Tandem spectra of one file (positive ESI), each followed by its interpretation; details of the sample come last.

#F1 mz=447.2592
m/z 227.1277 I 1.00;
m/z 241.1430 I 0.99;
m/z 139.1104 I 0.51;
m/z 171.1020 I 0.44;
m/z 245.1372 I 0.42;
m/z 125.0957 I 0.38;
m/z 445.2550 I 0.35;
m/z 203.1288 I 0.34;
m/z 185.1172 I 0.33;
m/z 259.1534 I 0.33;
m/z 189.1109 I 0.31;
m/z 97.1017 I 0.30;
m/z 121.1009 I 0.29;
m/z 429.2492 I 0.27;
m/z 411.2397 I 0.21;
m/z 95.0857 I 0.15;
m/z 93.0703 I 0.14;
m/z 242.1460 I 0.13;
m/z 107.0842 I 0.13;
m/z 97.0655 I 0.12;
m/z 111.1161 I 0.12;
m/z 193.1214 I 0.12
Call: Ion formula probably C22H39O9+. Elutes at 5.7 min.
Annotated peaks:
- 93.0703 C7H9+
- 95.0857 C7H11+
- 97.0655 C6H9O+
- 97.1017 C7H13+
- 111.1161 C8H15+
- 121.1009 C9H13+
- 125.0957 C8H13O+
- 171.1020 C9H15O3+
- 185.1172 C10H17O3+
- 189.1109 C9H17O4+
- 193.1214 C12H17O2+
- 227.1277 C12H19O4+
- 241.1430 C13H21O4+
- 245.1372 C12H21O5+
- 259.1534 C13H23O5+
- 429.2492 C22H37O8+ (H2O lost)

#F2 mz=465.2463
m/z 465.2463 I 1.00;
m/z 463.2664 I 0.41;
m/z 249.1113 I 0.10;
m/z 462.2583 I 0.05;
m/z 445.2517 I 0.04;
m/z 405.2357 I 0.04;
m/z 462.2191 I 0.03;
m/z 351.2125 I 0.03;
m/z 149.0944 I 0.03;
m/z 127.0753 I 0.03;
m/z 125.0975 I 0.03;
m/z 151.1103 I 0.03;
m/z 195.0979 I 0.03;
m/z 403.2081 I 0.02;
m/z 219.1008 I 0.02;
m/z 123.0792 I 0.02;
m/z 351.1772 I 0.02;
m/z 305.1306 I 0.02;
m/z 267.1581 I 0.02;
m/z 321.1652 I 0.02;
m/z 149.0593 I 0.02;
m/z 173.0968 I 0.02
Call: Ion formula probably C23H38NaO8+. Elutes at 5.7 min.

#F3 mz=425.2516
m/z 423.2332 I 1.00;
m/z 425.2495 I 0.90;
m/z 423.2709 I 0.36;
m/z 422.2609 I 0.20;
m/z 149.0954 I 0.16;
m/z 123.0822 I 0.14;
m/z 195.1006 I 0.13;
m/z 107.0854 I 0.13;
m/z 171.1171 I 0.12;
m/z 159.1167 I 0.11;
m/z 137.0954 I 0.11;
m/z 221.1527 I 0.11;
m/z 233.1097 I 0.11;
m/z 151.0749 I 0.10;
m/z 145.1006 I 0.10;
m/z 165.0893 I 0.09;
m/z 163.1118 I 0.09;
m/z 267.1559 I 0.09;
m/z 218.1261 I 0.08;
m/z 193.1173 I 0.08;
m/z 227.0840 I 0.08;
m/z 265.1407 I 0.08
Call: Ion formula probably C21H38NaO7+. Another ion of the same compound would help confirm this. Elutes at 5.7 min.

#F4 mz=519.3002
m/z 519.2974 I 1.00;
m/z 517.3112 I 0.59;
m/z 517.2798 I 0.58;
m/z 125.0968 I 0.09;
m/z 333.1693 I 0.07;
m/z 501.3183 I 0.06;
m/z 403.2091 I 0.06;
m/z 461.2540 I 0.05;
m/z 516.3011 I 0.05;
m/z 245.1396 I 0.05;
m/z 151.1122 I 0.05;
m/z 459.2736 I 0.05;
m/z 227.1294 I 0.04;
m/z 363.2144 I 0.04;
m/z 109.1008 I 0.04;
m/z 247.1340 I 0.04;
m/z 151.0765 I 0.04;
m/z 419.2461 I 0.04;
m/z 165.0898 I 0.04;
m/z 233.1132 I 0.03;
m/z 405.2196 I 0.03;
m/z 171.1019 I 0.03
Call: Fragments with one fitting formula: 171.1019 C9H15O3+, 151.1122 C10H15O+, 109.1008 C8H13+. Elutes at 5.8 min.

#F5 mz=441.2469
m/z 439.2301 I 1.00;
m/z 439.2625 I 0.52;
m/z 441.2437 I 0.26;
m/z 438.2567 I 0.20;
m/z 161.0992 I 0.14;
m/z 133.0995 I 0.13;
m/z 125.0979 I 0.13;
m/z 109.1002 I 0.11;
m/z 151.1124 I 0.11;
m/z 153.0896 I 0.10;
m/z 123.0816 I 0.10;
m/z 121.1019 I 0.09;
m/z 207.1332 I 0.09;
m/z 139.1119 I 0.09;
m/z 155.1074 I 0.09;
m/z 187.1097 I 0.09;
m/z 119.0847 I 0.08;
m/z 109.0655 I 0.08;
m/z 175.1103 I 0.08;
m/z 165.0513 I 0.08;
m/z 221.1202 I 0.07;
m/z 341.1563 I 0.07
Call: Fragments with one fitting formula: 139.1119 C9H15O+, 119.0847 C9H11+. Elutes at 5.8 min.

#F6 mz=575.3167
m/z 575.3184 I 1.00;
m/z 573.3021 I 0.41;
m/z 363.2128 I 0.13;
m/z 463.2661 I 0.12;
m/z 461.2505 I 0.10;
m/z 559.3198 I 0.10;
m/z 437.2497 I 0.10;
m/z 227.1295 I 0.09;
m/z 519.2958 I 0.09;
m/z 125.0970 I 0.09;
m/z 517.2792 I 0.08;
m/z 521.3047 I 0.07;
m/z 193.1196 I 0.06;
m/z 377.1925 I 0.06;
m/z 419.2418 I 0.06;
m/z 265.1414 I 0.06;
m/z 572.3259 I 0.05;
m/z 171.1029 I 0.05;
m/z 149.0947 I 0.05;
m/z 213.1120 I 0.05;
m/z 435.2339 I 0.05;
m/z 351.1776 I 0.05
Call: Ion formula probably C30H48NaO9+. This scan alone may not settle the call. Elutes at 5.8 min.

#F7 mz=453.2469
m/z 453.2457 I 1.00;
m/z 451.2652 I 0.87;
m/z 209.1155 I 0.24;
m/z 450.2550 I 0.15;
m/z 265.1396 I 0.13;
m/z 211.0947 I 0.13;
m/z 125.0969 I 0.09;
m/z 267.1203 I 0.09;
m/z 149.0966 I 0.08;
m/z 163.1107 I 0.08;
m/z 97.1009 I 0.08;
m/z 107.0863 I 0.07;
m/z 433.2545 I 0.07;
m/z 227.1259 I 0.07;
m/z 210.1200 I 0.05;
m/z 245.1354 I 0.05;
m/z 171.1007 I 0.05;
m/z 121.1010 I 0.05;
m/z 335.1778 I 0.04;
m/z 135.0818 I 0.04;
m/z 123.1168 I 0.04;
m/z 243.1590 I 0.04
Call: Fragments with one fitting formula: 149.0966 C10H13O+, 121.1010 C9H13+, 97.1009 C7H13+. Elutes at 5.8 min.

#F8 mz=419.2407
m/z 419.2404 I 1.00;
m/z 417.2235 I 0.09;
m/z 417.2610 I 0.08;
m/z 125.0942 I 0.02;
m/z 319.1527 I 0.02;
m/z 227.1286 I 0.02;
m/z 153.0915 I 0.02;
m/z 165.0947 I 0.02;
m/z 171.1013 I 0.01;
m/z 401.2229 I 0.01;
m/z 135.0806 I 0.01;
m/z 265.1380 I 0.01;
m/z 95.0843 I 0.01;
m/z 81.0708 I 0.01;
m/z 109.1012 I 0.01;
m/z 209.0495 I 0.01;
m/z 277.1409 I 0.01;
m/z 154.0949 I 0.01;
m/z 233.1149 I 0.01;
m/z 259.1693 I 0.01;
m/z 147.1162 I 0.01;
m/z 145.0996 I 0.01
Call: Ion formula probably C22H36NaO6+. Elutes at 5.8 min.

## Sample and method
Organism: Homo sapiens
Acquired on: maXis
Preparation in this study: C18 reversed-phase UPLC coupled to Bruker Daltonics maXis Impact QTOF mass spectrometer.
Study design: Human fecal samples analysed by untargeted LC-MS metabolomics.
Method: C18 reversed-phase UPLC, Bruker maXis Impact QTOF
Material: feces
Project: ONR - Human- QTOF
